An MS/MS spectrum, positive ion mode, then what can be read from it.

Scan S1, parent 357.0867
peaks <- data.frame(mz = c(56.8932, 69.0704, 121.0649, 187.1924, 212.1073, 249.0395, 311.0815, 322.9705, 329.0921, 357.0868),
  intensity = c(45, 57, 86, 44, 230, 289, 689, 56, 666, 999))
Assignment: Losses from the precursor: CO to 329.0921, CH2O2 to 311.0815. By mass alone: 121.0649 C8H9O+, 69.0704 C5H9+. Formula: undetermined. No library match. Observed at 12.8 min.

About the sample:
Organisms in the study include: Maribacter ulvicola strain DSM 15366, Algoriphagus sp. PR1, Zobellia uliginosa, Labrenzia sp. 011
Sample: extract: SPE with methanol steps (20, 50, 100%); medium: marine broth
Dataset: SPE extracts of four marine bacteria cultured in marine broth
Keywords: Marine bacteria
MassIVE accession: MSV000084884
